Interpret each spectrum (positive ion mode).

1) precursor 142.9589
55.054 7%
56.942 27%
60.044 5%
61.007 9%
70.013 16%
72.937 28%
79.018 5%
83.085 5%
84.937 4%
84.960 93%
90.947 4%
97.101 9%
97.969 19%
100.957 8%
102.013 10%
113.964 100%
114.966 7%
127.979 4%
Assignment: Not annotated. RT = 0.3 min

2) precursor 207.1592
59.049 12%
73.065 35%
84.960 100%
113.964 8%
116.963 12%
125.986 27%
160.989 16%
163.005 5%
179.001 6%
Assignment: Likely formula C10H22O4 ([M+H]+, ion C10H23O4+). Some main peaks are unassigned, so the spectrum may be mixed. RT = 0.4 min

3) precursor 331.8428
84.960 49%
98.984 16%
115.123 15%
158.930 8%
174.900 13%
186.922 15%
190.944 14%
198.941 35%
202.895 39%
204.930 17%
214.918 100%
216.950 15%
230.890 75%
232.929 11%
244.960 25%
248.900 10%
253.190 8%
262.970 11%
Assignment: Likely inorganic or metal-containing ion. RT = 1.0 min

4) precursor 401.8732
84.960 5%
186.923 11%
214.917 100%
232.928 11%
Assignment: Likely inorganic or metal-containing ion. RT = 1.0 min

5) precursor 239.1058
50.933 1%
52.054 1%
59.049 6% C3H7O+
77.886 1%
84.057 1%
88.075 1% C4H10NO+
91.054 3% C7H7+
93.943 1%
105.033 20% C7H5O+
125.906 1%
131.118 16% C6H15N2O+
131.157 2%
152.038 2% C4H10NO3S+ (C4H9NO lost)
163.075 15%
198.971 2%
239.106 100% precursor
Assignment: Tentatively 4-(2-Hydroxyethyl)-1-piperazineethanesulfonic acid, O=S(=O)(O)CCN1CCN(CCO)CC1 (C8H18N2O4S, [M+H]+). The call may need more than this one scan. RT = 1.2 min.
Candidates for C8H18N2O4S [M+H]+, with the chance of each: 4-(2-Hydroxyethyl)-1-piperazineethanesulfonic acid, O=S(=O)(O)CCN1CCN(CCO)CC1, p=0.55; other, p=0.45

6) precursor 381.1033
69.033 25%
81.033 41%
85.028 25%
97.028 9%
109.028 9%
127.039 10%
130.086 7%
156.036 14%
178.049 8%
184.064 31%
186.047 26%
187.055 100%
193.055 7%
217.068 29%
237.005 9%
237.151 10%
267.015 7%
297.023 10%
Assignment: Low-mass fragments fit 130.086 C6H12NO2+, 127.039 C6H7O3+, 109.028 C6H5O2+, 97.028 C5H5O2+, 85.028 C4H5O2+, 81.033 C5H5O+, 69.033 C4H5O+. RT = 1.3 min

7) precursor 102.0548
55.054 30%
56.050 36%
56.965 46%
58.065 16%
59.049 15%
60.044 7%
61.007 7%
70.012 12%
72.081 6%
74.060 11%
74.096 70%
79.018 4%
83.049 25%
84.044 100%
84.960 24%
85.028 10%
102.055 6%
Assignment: Ion formula C4H8NO2+; adduct and structure open. Possibly formed in the source. RT = 1.3 min

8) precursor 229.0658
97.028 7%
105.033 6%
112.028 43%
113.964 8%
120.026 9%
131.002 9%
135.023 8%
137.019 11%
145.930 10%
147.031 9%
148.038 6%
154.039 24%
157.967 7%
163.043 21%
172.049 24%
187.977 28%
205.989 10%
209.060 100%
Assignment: Precursor loses HF to 209.060. Low-mass fragments fit 97.028 C5H5O2+. RT = 1.4 min

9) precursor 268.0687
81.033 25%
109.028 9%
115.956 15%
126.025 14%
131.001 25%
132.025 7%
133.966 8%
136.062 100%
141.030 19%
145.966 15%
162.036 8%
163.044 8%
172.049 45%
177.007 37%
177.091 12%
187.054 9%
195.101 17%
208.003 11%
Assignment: Low-mass fragments fit 136.062 C5H6N5+, 109.028 C6H5O2+, 81.033 C5H5O+. RT = 1.4 min

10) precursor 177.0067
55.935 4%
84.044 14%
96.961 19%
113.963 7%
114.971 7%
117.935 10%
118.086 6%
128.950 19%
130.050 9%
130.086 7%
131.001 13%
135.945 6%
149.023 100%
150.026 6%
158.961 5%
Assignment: Precursor loses CH2O2 to 131.001. Low-mass fragments fit 84.044 C4H6NO+. RT = 1.6 min

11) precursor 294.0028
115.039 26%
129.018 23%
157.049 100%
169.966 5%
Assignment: Low-mass fragments fit 115.039 C5H7O3+. Ranked ion formulas (unconfirmed): C7H10N3O6P2+ (score 0.09, explains 85%). RT = 1.6 min

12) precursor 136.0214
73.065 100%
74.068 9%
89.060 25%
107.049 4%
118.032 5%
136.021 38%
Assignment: Unassigned. RT = 2.2 min

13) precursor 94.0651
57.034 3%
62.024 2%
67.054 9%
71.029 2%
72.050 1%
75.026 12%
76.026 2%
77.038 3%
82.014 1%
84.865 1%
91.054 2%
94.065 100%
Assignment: Ion formula C6H8N+; adduct and structure open. RT = 2.3 min

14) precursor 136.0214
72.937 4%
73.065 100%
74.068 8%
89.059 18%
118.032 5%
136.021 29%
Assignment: No confident match or formula. RT = 2.6 min

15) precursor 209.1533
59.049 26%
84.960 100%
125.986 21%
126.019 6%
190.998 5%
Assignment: Ion formula C13H21O2+; adduct and structure open. This scan alone may not settle the call. Some main peaks are unassigned, so the spectrum may be mixed. RT = 3.0 min

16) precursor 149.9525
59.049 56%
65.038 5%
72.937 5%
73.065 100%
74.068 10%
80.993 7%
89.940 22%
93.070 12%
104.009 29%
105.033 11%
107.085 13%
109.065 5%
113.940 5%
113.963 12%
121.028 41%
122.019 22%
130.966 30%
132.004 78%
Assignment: No confident match or formula. RT = 3.3 min

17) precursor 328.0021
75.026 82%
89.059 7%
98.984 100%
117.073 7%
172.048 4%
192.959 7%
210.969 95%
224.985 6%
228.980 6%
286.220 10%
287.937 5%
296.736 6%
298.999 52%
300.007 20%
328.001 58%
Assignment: Precursor loses CO to 300.007. Low-mass fragments fit 89.059 C4H9O2+. RT = 7.1 min

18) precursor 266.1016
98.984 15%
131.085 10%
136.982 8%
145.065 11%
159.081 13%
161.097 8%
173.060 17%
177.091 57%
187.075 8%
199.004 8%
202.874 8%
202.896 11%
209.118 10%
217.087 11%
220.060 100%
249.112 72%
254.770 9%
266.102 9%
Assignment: Precursor loses C2H6O to 220.060. Low-mass fragments fit 131.085 C10H11+. RT = 9.0 min

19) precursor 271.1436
96.961 4%
128.951 2%
158.961 3%
214.073 29% C12H10N2O2+•
215.081 6% C12H11N2O2+ (C4H8 lost)
271.144 100% precursor
Assignment: Likely formula C16H18N2O2 ([M+H]+, ion C16H19N2O2+). RT = 9.1 min.
Candidates for C16H18N2O2 [M+H]+, with the chance of each: Quinocitrinine B, CCC(C)C1NC(=O)c2cc3ccc(=O)cc-3n(C)c21, p=0.42; Quinolactacin E, CC(C)CC1NC(=O)c2c1n(C)c1ccccc1c2=O, p=0.06; other, p=0.52

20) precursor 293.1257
100.006 2%
101.060 2% C5H9O2+
115.039 9% C6H6NNa+•
129.018 8% C6H4NNaO+•
157.049 41% C8H8NNaO+•
236.055 33% C12H9N2NaO2+•
255.764 2%
293.126 100% precursor
Assignment: Tentatively Quinolactacin A, CCC(C)C1N=C(O)c2c1n(C)c1ccccc1c2=O (C16H18N2O2, [M+Na]+). RT = 9.2 min.
Candidates for C16H18N2O2 [M+Na]+, with the chance of each: Quinolactacin A, CCC(C)C1N=C(O)c2c1n(C)c1ccccc1c2=O, p=0.69; other, p=0.31

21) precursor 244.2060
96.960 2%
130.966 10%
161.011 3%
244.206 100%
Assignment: Best ion formula, uncertain: C17H26N+. RT = 9.3 min

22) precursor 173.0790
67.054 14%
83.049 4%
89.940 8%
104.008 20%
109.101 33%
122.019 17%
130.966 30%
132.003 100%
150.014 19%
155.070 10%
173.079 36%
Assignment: Best ion formula, uncertain: C6H14NaO4+. The call may need more than this one scan. Some main peaks are unassigned, so the spectrum may be mixed. RT = 9.4 min

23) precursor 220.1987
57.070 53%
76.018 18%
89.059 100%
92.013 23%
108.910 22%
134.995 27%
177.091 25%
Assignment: Likely formula C12H26O3 ([M+H]+, ion C12H27O3+). What was isolated is the M+1 isotope of that ion. RT = 9.5 min

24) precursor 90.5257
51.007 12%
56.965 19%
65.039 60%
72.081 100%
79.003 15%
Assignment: No confident match or formula. RT = 9.8 min

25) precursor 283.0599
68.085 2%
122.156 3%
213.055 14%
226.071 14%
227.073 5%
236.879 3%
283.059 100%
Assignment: Best ion formula, uncertain: C16H11O5+. RT = 9.9 min

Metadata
The study covers: Aspergillaceae sp., Meruliaceae sp.
MS platform: Q Exactive Plus
Preparation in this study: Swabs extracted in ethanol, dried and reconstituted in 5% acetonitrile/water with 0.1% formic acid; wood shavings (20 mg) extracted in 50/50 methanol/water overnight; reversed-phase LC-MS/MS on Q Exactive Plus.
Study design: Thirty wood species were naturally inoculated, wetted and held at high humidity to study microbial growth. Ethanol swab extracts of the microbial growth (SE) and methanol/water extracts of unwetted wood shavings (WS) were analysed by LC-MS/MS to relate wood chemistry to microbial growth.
Method: reverse phase LC-MS/MS, Q Exactive Plus
Extract: ethanol swab extract
Material: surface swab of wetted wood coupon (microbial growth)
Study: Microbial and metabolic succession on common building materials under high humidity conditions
